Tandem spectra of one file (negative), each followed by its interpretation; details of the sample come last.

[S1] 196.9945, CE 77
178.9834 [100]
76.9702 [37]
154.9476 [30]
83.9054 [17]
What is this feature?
Reads as inorganic or metal-containing ion. This scan alone may not settle the call. Confidence 0.78. It comes off at 582 s.

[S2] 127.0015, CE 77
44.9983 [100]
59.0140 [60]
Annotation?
Reads as salt cluster ion (C3H4O4Na-). Confidence 0.97. It comes off at 582 s.

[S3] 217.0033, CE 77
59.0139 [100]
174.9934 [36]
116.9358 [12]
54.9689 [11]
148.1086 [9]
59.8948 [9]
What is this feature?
Neutral losses: C2H2O to 174.9934. Ranked ion formulas (unconfirmed): C4H11O6P2-, score 0.41; C5H5N4O4S-, score 0.15. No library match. It comes off at 582 s.

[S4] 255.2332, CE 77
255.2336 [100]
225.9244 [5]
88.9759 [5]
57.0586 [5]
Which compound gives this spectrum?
Ion formula probably C16H31O2-. It comes off at 583 s.

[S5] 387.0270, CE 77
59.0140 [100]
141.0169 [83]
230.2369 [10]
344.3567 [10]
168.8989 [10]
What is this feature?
Reads as salt cluster ion (C10H15O10Na4-). This scan alone may not settle the call. Confidence 0.85. It comes off at 583 s.

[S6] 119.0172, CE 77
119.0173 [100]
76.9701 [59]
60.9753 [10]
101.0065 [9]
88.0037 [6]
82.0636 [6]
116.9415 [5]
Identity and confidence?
Ion formula probably C4H7O2S-. Confidence 0.51. The spectrum may be mixed. It comes off at 583 s.
Peaks:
  119.0173 C4H7O2S- (precursor)
  101.0065 C4H5OS-
  76.9701 CHO2S-
  60.9753 CHOS-

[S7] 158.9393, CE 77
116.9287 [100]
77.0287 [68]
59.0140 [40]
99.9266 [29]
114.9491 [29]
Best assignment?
Reads as inorganic or metal-containing ion. Confidence 0.80. It comes off at 584 s.

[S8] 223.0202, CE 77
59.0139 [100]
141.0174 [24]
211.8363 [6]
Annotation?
Reads as salt cluster ion (C6H9O6Na2-). This scan alone may not settle the call. Confidence 0.95. It comes off at 585 s.

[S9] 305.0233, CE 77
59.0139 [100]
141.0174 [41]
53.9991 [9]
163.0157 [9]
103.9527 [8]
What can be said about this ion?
Reads as salt cluster ion (C8H12O8Na3-). This scan alone may not settle the call. Confidence 0.95. It comes off at 585 s.

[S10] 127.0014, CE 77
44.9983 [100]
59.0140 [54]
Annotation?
Reads as salt cluster ion (C3H4O4Na-). Confidence 0.97. It comes off at 585 s.

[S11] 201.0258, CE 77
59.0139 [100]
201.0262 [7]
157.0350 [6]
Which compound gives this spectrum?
Ranked ion formulas (unconfirmed): C5H13O4S2-, score 0.08. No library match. It comes off at 586 s.

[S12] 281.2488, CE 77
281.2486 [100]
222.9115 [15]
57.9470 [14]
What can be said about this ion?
Composition C18H33O2-; not identified further. This scan alone may not settle the call. It comes off at 587 s.

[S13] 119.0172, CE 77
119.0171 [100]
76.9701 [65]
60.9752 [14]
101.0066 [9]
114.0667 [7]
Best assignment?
Ion formula probably C4H7O2S-. Confidence 0.51. The spectrum may be mixed. It comes off at 587 s.
Peaks:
  119.0171 C4H7O2S- (precursor)
  101.0066 C4H5OS-
  76.9701 CHO2S-
  60.9752 CHOS-

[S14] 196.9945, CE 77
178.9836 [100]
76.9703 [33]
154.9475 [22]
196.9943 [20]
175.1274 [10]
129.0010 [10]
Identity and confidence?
Reads as inorganic or metal-containing ion. This scan alone may not settle the call. Confidence 0.78. It comes off at 587 s.

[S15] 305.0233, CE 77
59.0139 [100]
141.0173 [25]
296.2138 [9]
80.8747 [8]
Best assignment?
Reads as salt cluster ion (C8H12O8Na3-). This scan alone may not settle the call. Confidence 0.95. It comes off at 588 s.

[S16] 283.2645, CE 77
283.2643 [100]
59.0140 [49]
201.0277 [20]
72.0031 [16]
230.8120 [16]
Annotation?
Ion C18H35O2-, likely [M-H]- of C18H36O2; structure open. It comes off at 588 s.

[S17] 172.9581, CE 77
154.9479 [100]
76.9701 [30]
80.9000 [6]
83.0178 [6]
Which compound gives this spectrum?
Composition C2H5O5S2-; not identified further. This scan alone may not settle the call. Confidence 0.93. It comes off at 588 s.
Peaks:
  154.9479 C2H3O4S2-
  76.9701 CHO2S-

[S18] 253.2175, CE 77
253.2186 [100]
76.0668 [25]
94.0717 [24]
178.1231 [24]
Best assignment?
Composition C16H29O2-; not identified further. It comes off at 589 s.

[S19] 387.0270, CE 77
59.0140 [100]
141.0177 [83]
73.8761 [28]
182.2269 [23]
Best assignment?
Reads as salt cluster ion (C10H15O10Na4-). This scan alone may not settle the call. Confidence 0.82. It comes off at 590 s.

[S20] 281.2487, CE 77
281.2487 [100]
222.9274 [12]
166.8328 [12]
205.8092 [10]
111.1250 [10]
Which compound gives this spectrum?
Composition C18H33O2-; not identified further. It comes off at 590 s.

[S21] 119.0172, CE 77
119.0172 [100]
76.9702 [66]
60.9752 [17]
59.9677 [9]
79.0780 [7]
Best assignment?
Ion formula probably C4H7O2S-. Confidence 0.51. The spectrum may be mixed. It comes off at 590 s.
Peaks:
  119.0172 C4H7O2S- (precursor)
  76.9702 CHO2S-
  60.9752 CHOS-

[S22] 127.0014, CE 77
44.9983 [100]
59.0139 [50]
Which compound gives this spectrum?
Reads as salt cluster ion (C3H4O4Na-). This scan alone may not settle the call. Confidence 0.95. It comes off at 591 s.

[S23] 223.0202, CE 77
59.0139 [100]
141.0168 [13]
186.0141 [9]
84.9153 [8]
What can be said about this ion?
Reads as salt cluster ion (C6H9O6Na2-). This scan alone may not settle the call. Confidence 0.95. It comes off at 591 s.

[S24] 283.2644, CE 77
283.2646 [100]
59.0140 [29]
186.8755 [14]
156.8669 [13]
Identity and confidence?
Ion C18H35O2-, likely [M-H]- of C18H36O2; structure open. Confidence 0.74. It comes off at 592 s.
Candidates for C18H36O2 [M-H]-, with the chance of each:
  Palmityl acetate, CCCCCCCCCCCCCCCCOC(C)=O, p=34%
  not listed, p=66%
Peaks:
  283.2646 C18H35O2- (precursor)
  59.0140 C2H3O2-

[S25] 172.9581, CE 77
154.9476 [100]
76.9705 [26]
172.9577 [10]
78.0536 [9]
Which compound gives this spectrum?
Composition C2H5O5S2-; not identified further. This scan alone may not settle the call. Confidence 0.93. It comes off at 592 s.
Peaks:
  172.9577 C2H5O5S2- (precursor)
  154.9476 C2H3O4S2-
  76.9705 CHO2S-

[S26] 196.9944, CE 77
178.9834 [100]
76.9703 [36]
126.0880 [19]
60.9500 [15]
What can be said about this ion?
Reads as inorganic or metal-containing ion. Confidence 0.65. It comes off at 592 s.

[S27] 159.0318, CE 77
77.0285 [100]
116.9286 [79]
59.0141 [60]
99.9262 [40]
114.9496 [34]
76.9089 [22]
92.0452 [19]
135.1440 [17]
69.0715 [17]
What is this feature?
No formula scored well. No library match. The spectrum may be mixed. It comes off at 593 s.

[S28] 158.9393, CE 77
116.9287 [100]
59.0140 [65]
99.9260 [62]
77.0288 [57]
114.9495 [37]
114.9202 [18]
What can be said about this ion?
Reads as inorganic or metal-containing ion. Confidence 0.80. It comes off at 594 s.

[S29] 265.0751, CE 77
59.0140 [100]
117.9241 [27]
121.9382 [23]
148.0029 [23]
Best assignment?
Ion formula probably C10H17O6S-. This scan alone may not settle the call. Confidence 0.81. It comes off at 594 s.
Peaks:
  59.0140 C2H3O2-

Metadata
Source: Escherichia coli
MS platform: Thermo Orbitrap Exploris 240
Treatment: untreated growth control
Strain: clinical isolate
Time: 4 h
Material: bacterial cell pellet
Data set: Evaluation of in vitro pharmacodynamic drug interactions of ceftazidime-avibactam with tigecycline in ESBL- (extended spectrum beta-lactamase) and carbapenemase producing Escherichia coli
